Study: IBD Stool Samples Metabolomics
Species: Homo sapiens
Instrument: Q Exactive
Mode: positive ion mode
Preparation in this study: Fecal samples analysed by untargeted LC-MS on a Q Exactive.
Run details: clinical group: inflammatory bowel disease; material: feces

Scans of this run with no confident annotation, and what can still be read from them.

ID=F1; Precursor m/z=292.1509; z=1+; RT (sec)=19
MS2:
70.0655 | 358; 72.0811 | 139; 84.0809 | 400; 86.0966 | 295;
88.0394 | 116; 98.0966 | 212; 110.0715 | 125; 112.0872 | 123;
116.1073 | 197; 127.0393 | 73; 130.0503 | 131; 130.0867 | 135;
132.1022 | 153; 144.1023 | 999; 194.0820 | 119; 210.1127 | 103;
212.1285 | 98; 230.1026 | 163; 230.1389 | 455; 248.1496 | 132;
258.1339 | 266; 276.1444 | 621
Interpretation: Precursor loses C6H12O6 to 112.0872. Fragments with one fitting formula: 144.1023 C7H14NO2+, 132.1022 C6H14NO2+, 130.0867 C6H12NO2+, 130.0503 C5H8NO3+, 127.0393 C6H7O3+, 116.1073 C6H14NO+, 112.0872 C5H10N3+, 110.0715 C5H8N3+, 98.0966 C6H12N+, 88.0394 C3H6NO2+, 86.0966 C5H12N+, 84.0809 C5H10N+, 72.0811 C4H10N+, 70.0655 C4H8N+.

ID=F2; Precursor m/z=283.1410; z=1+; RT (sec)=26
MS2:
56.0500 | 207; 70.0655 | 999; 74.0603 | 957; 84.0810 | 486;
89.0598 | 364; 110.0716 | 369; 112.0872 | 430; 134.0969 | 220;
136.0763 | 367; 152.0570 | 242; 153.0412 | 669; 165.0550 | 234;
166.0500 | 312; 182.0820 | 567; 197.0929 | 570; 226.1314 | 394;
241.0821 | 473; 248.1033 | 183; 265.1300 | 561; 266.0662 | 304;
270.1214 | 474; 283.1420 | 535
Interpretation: Precursor loses H2O to 265.1300, H2O + NH3 to 248.1033. Tentative formulas, best first: C12H19N4O4+, score 0.50. The first would be C12H18N4O4 as [M+H]+. If C12H19N4O4+: fragment formulas: 265.1300 C12H17N4O3+, 248.1033 C12H14N3O3+, 197.0929 C9H13N2O3+, 182.0820 C9H12NO3+, 166.0500 C8H8NO3+, 165.0550 C9H9O3+, 153.0412 C5H5N4O2+, 136.0763 C8H10NO+, 134.0969 C9H12N+, 112.0872 C5H10N3+, 110.0716 C5H8N3+, 89.0598 C4H9O2+, 84.0810 C5H10N+, 74.0603 C3H8NO+, 70.0655 C4H8N+, 56.0500 C3H6N+.

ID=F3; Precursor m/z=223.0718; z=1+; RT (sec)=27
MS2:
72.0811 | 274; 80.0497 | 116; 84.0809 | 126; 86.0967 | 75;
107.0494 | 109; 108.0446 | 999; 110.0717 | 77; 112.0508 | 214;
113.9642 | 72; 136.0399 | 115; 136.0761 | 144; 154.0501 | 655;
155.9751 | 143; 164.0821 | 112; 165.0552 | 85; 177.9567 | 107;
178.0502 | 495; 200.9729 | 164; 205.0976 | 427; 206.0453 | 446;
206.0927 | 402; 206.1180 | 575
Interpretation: Likely formula C10H10N2O4 ([M+H]+, ion C10H11N2O4+).
Peak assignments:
80.0497 C5H6N+
107.0494 C7H7O+
108.0446 C6H6NO+
136.0399 C7H6NO2+ (loss of C3H5NO2)
136.0761 C8H10NO+ (loss of C2HNO3)
154.0501 C7H8NO3+ (loss of C3H3NO)
165.0552 C9H9O3+ (loss of CH2N2O)
178.0502 C9H8NO3+ (loss of CH3NO)
206.0453 C10H8NO4+ (loss of NH3)

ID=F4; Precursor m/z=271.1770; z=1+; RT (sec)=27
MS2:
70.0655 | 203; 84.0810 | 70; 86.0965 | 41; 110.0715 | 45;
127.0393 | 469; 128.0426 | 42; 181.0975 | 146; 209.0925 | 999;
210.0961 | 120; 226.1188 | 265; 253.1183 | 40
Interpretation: Precursor loses C2H7N to 226.1188. Fragments with one fitting formula: 84.0810 C5H10N+, 70.0655 C4H8N+.

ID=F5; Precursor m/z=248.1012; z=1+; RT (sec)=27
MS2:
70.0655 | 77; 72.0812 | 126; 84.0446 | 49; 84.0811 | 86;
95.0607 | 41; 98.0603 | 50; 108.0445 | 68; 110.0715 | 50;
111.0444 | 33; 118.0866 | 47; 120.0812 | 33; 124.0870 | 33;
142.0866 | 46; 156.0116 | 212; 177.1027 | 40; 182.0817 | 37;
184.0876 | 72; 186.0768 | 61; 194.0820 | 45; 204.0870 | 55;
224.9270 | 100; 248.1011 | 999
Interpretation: Likely formula C10H15N3O3 ([M+Na]+, ion C10H15N3NaO3+). Likely class: Carboxylic acids and derivatives. Another ion of the same compound would help confirm this.
Peak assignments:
70.0655 C4H8N+
72.0812 C4H10N+
84.0446 C4H6NO+
84.0811 C5H10N+
95.0607 C5H7N2+
98.0603 C5H8NO+
108.0445 C6H6NO+
110.0715 C5H8N3+
111.0444 C6H7O2+
118.0866 C5H12NO2+
120.0812 C8H10N+
124.0870 C6H10N3+
142.0866 C7H12NO2+
177.1027 C10H13N2O+ (loss of H2NNaO2)
182.0817 C9H12NO3+ (loss of CH3N2Na)
186.0768 C9H11N2NaO+•
194.0820 C10H12NO3+ (loss of H3N2Na)
204.0870 C9H13N2NaO2+•
248.1011 C10H15N3NaO3+ (precursor)

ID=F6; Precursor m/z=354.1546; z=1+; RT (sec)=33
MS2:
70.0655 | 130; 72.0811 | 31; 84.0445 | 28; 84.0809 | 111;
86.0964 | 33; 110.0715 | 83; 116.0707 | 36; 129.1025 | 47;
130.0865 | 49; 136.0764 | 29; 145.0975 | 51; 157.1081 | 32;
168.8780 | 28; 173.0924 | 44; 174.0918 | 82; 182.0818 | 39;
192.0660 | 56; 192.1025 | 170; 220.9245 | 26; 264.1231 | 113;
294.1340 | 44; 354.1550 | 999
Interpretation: Precursor loses C2H4O2 to 294.1340, C6H10O5 to 192.1025, C6H12O6 to 174.0918. Fragments with one fitting formula: 173.0924 C7H13N2O3+, 145.0975 C6H13N2O2+, 136.0764 C8H10NO+, 130.0865 C6H12NO2+, 129.1025 C6H13N2O+, 116.0707 C5H10NO2+, 110.0715 C5H8N3+, 86.0964 C5H12N+, 84.0809 C5H10N+, 84.0445 C4H6NO+, 72.0811 C4H10N+, 70.0655 C4H8N+.

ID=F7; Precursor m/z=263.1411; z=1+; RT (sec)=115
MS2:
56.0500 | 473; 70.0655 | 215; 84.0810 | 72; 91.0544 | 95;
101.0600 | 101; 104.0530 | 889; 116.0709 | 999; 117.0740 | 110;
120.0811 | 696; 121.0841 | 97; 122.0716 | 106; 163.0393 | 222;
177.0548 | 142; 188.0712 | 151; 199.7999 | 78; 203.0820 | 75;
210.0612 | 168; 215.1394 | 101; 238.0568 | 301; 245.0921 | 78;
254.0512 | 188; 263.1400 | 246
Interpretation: Fragments with one fitting formula: 120.0811 C8H10N+, 116.0709 C5H10NO2+, 101.0600 C5H9O2+, 91.0544 C7H7+, 84.0810 C5H10N+, 70.0655 C4H8N+, 56.0500 C3H6N+.

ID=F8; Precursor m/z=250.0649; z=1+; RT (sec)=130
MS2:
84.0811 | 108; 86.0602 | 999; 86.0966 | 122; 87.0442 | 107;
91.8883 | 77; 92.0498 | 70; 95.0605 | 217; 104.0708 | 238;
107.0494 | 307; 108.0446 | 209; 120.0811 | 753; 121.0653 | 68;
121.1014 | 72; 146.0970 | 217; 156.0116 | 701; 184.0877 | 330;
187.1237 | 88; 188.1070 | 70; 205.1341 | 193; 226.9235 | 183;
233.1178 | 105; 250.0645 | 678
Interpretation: Tentatively Sulfapyridine, Nc1ccc(S(=O)(=O)Nc2ccccn2)cc1 (C11H11N3O2S, [M+H]+). Likely class: Benzene and substituted derivatives.
Chance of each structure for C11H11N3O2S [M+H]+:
Sulfapyridine, Nc1ccc(S(=O)(=O)Nc2ccccn2)cc1 (56%)
other (44%)
Peak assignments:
86.0602 C4H8NO+
87.0442 C4H7O2+
92.0498 C6H6N+
95.0605 C5H7N2+
107.0494 C7H7O+
108.0446 C6H6NO+
120.0811 C8H10N+
121.0653 C8H9O+
146.0970 C10H12N+
156.0116 C6H6NO2S+ (loss of C5H6N2)
184.0877 C11H10N3+ (loss of H2O2S)
250.0645 C11H12N3O2S+ (precursor)

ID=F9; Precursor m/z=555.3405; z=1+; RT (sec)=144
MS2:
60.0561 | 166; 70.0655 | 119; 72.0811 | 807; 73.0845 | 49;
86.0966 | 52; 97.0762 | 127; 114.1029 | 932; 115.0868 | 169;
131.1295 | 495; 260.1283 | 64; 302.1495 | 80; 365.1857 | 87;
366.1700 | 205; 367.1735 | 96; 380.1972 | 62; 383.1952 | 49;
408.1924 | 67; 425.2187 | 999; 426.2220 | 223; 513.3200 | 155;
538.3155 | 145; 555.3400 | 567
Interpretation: Precursor loses NH3 to 538.3155. Fragments with one fitting formula: 131.1295 C5H15N4+, 115.0868 C5H11N2O+, 114.1029 C5H12N3+, 97.0762 C5H9N2+, 86.0966 C5H12N+, 72.0811 C4H10N+, 70.0655 C4H8N+. Tentative formulas, best first: C25H44FN8O5+, score 0.45.

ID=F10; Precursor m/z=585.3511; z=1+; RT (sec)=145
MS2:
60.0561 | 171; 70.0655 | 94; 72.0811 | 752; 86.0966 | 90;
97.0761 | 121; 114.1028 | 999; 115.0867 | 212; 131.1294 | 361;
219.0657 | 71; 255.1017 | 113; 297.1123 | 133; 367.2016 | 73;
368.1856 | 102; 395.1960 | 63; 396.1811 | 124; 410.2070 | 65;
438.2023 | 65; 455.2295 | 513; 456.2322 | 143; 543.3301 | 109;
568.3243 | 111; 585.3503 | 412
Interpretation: Likely formula C29H44N8O5 ([M+H]+, ion C29H45N8O5+).
Peak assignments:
70.0655 C4H8N+
72.0811 C4H10N+
86.0966 C5H12N+
97.0761 C5H9N2+
114.1028 C5H12N3+
115.0867 C5H11N2O+
131.1294 C5H15N4+
219.0657 C12H11O4+
255.1017 C16H15O3+
297.1123 C18H17O4+
367.2016 C22H27N2O3+
368.1856 C22H26NO4+
396.1811 C23H26NO5+
438.2023 C24H28N3O5+
455.2295 C24H31N4O5+
543.3301 C28H43N6O5+ (loss of CH2N2)
568.3243 C29H42N7O5+ (loss of NH3)
585.3503 C29H45N8O5+ (precursor)

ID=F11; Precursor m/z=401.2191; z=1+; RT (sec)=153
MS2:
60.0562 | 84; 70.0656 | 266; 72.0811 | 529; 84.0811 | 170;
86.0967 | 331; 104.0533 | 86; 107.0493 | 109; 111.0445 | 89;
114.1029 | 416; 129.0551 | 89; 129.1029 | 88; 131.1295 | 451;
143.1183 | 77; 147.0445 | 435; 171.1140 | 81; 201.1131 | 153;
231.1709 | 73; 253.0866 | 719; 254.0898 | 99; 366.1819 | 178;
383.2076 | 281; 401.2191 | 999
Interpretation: Tentative composition C21H29N4O4+.
Peak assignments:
70.0656 C4H8N+
72.0811 C4H10N+
84.0811 C5H10N+
86.0967 C5H12N+
107.0493 C7H7O+
111.0445 C6H7O2+
114.1029 C5H12N3+
129.0551 C6H9O3+
129.1029 C6H13N2O+
131.1295 C5H15N4+
143.1183 C7H15N2O+
147.0445 C9H7O2+
171.1140 C8H15N2O2+
231.1709 C11H23N2O3+
253.0866 C16H13O3+
366.1819 C21H24N3O3+ (loss of H2O + NH3)
383.2076 C21H27N4O3+ (loss of H2O)
401.2191 C21H29N4O4+ (precursor)

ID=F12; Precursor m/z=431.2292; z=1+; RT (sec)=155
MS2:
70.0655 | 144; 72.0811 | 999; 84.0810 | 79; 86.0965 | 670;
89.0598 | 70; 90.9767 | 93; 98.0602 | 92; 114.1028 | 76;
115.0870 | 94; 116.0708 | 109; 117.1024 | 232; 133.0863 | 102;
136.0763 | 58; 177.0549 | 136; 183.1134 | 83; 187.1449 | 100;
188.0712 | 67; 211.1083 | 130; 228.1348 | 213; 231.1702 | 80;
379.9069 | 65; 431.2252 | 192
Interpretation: Tentative composition C22H31N4O5+.
Peak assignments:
70.0655 C4H8N+
72.0811 C4H10N+
84.0810 C5H10N+
86.0965 C5H12N+
98.0602 C5H8NO+
114.1028 C5H12N3+
115.0870 C5H11N2O+
116.0708 C5H10NO2+
117.1024 C5H13N2O+
136.0763 C8H10NO+
177.0549 C10H9O3+
183.1134 C9H15N2O2+
187.1449 C9H19N2O2+
188.0712 C11H10NO2+
211.1083 C10H15N2O3+
228.1348 C10H18N3O3+
231.1702 C11H23N2O3+
431.2252 C22H31N4O5+ (precursor)

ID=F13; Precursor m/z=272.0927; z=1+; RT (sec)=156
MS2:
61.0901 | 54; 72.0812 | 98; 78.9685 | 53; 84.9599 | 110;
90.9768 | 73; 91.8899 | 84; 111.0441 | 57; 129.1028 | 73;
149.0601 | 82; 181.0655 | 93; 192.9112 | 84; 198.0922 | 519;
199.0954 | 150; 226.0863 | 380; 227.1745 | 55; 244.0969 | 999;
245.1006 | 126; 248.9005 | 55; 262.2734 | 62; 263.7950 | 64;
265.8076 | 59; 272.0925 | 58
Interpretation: Precursor loses CO to 244.0969, CH2O2 to 226.0863, C2H2O3 to 198.0922. Tentative formulas, best first: C15H14NO4+, score 0.76. The first would be C15H13NO4 as [M+H]+. If C15H14NO4+: fragments: 244.0969 C14H14NO3+, 226.0863 C14H12NO2+, 198.0922 C13H12NO+, 181.0655 C13H9O+, 149.0601 C9H9O2+, 111.0441 C6H7O2+.

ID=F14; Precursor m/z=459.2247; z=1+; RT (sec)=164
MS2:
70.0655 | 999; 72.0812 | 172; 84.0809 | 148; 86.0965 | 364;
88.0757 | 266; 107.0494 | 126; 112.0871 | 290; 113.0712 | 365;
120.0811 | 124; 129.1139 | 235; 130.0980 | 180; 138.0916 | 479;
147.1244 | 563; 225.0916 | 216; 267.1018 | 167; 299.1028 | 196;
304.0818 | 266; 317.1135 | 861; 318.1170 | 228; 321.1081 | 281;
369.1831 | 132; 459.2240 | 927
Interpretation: Tentative composition C23H31N4O6+.
Peak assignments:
70.0655 C4H8N+
72.0812 C4H10N+
84.0809 C5H10N+
86.0965 C5H12N+
88.0757 C4H10NO+
107.0494 C7H7O+
112.0871 C5H10N3+
113.0712 C5H9N2O+
120.0811 C8H10N+
129.1139 C5H13N4+
130.0980 C5H12N3O+
138.0916 C8H12NO+
147.1244 C5H15N4O+
225.0916 C15H13O2+
267.1018 C17H15O3+
299.1028 C16H15N2O4+
304.0818 C15H14NO6+
317.1135 C16H17N2O5+
321.1081 C15H17N2O6+
459.2240 C23H31N4O6+ (precursor)

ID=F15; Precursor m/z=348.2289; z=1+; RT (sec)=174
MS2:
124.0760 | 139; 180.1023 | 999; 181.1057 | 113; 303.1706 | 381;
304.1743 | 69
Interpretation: Precursor loses C2H7N to 303.1706. Tentative formulas, best first: C19H30N3O3+, score 0.83. The first would be C19H29N3O3 as [M+H]+. If C19H30N3O3+: fragments: 303.1706 C17H23N2O3+, 180.1023 C10H14NO2+, 124.0760 C7H10NO+.

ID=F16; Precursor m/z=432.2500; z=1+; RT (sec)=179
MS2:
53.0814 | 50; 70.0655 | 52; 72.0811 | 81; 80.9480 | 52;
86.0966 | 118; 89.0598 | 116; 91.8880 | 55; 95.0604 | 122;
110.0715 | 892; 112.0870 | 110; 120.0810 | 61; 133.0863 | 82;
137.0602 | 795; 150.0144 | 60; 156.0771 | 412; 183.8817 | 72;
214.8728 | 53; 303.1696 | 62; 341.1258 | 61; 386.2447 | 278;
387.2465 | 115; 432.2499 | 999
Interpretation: Likely formula C23H33N3O5 ([M+H]+, ion C23H34N3O5+).
Chance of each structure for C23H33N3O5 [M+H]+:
COc1cc(CCCCCCCCCC(=O)NC(Cc2cnc[nH]2)C(=O)O)ccc1O (in silico) (6%)
O=C(CCCCCCCCCCc1ccc(O)c(O)c1)NC(Cc1cnc[nH]1)C(=O)O (in silico) (3%)
CCCCCC(CC(=O)CCc1ccc(O)c(OC)c1)n1cnc(CC(N)C(=O)O)c1 (in silico) (3%)
other (88%)
Peak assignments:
70.0655 C4H8N+
72.0811 C4H10N+
86.0966 C5H12N+
95.0604 C5H7N2+
110.0715 C5H8N3+
112.0870 C5H10N3+
120.0810 C8H10N+
137.0602 C8H9O2+
156.0771 C6H10N3O2+
386.2447 C22H32N3O3+ (loss of CH2O2)
432.2499 C23H34N3O5+ (precursor)

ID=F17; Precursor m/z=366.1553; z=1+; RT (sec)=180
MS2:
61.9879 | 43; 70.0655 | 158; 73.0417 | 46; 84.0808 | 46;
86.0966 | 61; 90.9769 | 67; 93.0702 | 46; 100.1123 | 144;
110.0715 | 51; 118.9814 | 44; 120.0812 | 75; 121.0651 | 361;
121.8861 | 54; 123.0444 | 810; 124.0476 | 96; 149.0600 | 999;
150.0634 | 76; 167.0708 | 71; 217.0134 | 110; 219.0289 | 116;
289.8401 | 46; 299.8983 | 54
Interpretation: Likely formula C18H20O7 ([M+NH4]+, ion C18H24NO7+).
Peak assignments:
93.0702 C7H9+
121.0651 C8H9O+
123.0444 C7H7O2+
149.0600 C9H9O2+
167.0708 C9H11O3+
219.0289 C11H7O5+

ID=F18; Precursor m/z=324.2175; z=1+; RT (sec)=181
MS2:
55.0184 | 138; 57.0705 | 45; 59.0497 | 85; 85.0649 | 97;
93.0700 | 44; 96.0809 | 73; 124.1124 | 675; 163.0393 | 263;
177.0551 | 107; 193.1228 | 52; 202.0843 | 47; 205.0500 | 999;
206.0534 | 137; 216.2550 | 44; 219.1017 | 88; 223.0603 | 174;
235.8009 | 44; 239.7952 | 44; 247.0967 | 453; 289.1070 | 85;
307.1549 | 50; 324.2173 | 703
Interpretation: The ion is C18H30NO4+. A better scan would help confirm this.

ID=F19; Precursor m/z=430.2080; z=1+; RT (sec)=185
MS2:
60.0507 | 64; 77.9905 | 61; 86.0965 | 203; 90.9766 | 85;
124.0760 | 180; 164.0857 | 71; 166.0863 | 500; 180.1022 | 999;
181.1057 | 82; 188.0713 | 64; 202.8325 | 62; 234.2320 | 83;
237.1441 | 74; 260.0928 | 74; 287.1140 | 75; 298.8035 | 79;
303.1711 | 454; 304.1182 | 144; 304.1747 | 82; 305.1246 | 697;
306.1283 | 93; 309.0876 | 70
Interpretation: Fragments with one fitting formula: 124.0760 C7H10NO+, 86.0965 C5H12N+.

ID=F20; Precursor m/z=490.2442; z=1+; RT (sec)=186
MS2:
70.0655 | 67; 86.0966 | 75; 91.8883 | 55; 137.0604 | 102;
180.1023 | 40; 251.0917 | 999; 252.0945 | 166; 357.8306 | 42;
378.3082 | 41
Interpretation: Tentative formulas, best first: C26H36NO8+, score 0.73. If C26H36NO8+: fragment formulas: 251.0917 C13H15O5+, 180.1023 C10H14NO2+, 137.0604 C8H9O2+.

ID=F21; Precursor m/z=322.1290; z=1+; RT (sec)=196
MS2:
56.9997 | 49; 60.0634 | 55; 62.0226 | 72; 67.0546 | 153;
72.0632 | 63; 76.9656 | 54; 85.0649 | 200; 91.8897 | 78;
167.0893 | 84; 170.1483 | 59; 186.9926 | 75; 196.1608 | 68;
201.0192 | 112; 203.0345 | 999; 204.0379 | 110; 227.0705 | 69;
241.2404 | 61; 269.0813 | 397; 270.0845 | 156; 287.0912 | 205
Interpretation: Tentatively Heraclenol, CC(C)(O)C(O)COc1c2occc2cc2ccc(=O)oc12 (C16H16O6, [M+NH4]+). Likely class: Coumarins and derivatives.
Chance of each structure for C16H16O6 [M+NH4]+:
Heraclenol, CC(C)(O)C(O)COc1c2occc2cc2ccc(=O)oc12 (60%)
Oxypeucedanin, CC(C)(O)C(O)COc1c2ccoc2cc2oc(=O)ccc12 (14%)
other (26%)
Peak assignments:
67.0546 C5H7+
85.0649 C5H9O+
203.0345 C11H7O4+
227.0705 C14H11O3+ (loss of C2H9NO3)
269.0813 C16H13O4+ (loss of 2 H2O + NH3)
287.0912 C16H15O5+ (loss of H2O + NH3)

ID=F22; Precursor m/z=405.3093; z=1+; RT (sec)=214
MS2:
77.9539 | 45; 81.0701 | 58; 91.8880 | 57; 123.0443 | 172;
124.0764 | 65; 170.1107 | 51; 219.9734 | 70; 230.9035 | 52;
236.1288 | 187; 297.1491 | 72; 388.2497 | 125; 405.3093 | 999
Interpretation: The ion is C22H42N2NaO3+. Another ion of the same compound would help confirm this.
